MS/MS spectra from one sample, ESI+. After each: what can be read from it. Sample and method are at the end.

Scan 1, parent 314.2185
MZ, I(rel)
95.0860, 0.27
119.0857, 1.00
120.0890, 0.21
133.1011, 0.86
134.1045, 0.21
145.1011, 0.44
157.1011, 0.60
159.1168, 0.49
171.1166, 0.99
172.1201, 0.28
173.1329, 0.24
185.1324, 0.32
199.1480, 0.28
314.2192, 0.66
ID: By mass alone: 159.1168 C12H15+, 145.1011 C11H13+, 133.1011 C10H13+, 119.0857 C9H11+, 95.0860 C7H11+. No formula scored well. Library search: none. It comes off at 4.5 min.

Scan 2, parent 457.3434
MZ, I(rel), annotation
81.0704, 0.03, 
95.0860, 0.05, C7H11+
109.0765, 0.05, C6H9N2+
123.0914, 0.03, 
123.1168, 0.03, 
145.1017, 0.02, 
149.0962, 0.02, 
171.1167, 0.02, 
415.2740, 0.10, 
416.2742, 0.02, 
421.3184, 0.03, 
439.3313, 1.00, C28H43N2O2+ loss of H2O
440.3349, 0.11, 
457.3425, 0.72, C28H45N2O3+ (precursor)
ID: Ion C28H45N2O3+, likely [M+H]+ of C28H44N2O3; structure open. Confidence 0.89. It comes off at 5.4 min.

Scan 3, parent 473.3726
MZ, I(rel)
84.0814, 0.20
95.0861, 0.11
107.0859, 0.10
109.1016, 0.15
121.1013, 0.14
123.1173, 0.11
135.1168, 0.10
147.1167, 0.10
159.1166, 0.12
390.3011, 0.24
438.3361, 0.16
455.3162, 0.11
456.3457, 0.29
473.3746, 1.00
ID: Losses from the precursor: NH3 to 456.3457, H2O + NH3 to 438.3361. By mass alone: 159.1166 C12H15+, 147.1167 C11H15+, 135.1168 C10H15+, 123.1173 C9H15+, 121.1013 C9H13+, 109.1016 C8H13+, 107.0859 C8H11+, 95.0861 C7H11+, 84.0814 C5H10N+. Candidate ion formulas, none certain: C27H50N2NaO3+, score 0.12. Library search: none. It comes off at 4.8 min.

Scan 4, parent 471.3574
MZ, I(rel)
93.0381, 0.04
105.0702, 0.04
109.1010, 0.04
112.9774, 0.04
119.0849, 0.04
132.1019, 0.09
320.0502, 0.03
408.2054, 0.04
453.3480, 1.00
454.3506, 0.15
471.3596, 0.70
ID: Losses from the precursor: H2O to 453.3480. Candidate ion formulas, none certain: C29H47N2O3+, score 0.95. If right, neutral C29H46N2O3, [M+H]+. Under C29H47N2O3+: assigned ions: 453.3480 C29H45N2O2+, 132.1019 C6H14NO2+, 119.0849 C9H11+. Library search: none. It comes off at 6.0 min.

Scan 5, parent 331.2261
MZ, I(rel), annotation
85.0653, 0.35, C5H9O+
105.0704, 0.29, C8H9+
107.0854, 0.20, C8H11+
159.1171, 0.20, C12H15+ loss of C9H16O3
167.9401, 0.20, 
203.1065, 0.96, C13H15O2+ loss of C8H16O
224.0594, 1.00, 
242.0700, 0.76, 
243.1739, 0.25, C17H23O+ loss of C4H8O2
266.2484, 0.21, 
267.2103, 0.72, C20H27+ loss of CH2O2 + H2O
285.1860, 0.28, C19H25O2+ loss of C2H6O
285.2203, 0.67, 
331.2267, 0.66, C21H31O3+ (precursor)
ID: Ion formula probably C21H31O3+. Confidence 0.74. It comes off at 4.9 min.

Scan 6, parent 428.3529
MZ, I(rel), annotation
69.0705, 0.07, C5H9+
81.0706, 0.08, C6H9+
95.0859, 0.18, C7H11+
97.1016, 0.08, C7H13+
107.0863, 0.09, C8H11+
109.1014, 0.13, C8H13+
121.1013, 0.10, C9H13+
135.1167, 0.07, C10H15+
145.1011, 0.06, C11H13+
149.0962, 0.18, C10H13O+
161.1327, 0.09, C12H17+
189.1269, 0.08, C13H17O+
410.3405, 0.24, 
428.3534, 1.00, C28H46NO2+ (precursor)
ID: Ion formula probably C28H46NO2+. Confidence 0.80. It comes off at 6.5 min.

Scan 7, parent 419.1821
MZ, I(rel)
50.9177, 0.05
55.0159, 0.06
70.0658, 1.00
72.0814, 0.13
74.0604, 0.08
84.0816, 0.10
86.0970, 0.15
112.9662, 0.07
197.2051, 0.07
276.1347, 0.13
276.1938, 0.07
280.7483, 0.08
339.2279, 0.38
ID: By mass alone: 86.0970 C5H12N+, 74.0604 C3H8NO+, 72.0814 C4H10N+, 70.0658 C4H8N+. No formula scored well. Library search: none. It comes off at 2.5 min.

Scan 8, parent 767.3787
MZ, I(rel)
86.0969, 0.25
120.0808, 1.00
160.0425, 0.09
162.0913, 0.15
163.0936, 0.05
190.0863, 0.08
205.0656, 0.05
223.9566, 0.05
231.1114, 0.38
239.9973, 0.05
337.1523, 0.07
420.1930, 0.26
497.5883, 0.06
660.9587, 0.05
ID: By mass alone: 120.0808 C8H10N+, 86.0969 C5H12N+. No formula scored well. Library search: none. It comes off at 5.3 min.

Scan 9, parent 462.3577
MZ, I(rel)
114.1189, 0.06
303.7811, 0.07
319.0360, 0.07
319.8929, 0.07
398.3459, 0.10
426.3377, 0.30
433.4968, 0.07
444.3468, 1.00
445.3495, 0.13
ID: Losses from the precursor: H2O to 444.3468, 2 H2O to 426.3377. Candidate ion formulas, none certain: C28H48NO4+, score 0.91. If right, neutral C28H47NO4, [M+H]+. Under C28H48NO4+: peaks explained: 444.3468 C28H46NO3+, 426.3377 C28H44NO2+. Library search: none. It comes off at 6.3 min.

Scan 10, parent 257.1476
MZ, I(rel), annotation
70.0659, 0.10, C4H8N+ loss of C6H14NNaO4
72.0814, 0.08, C4H10N+ loss of C6H12NNaO4
114.1033, 0.18, 
140.0681, 1.00, C5H11NNaO2+ loss of C5H11NO2
140.1068, 0.16, C8H14NO+ loss of C2H8NNaO3
257.1495, 0.16, C10H22N2NaO4+ (precursor)
ID: Ion formula probably C10H22N2NaO4+. A better scan would help confirm this. Confidence 0.64. It comes off at 0.7 min.

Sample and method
Organism: Rattus norvegicus
MS platform: Q Exactive
Run details: strain: Sprague Dawley; sleep: ad libitum; extract: methanol-water methanol-water (1:1); material: feces; latitude and longitude as deposited: 42.06 N, 87.67 W; treatment: prebiotic diet (GOS and polydextrose); time: time point 3; method: C18 reverse phase, positive mode, Q Exactive
Project: ONR Primary - Stool and Plasma
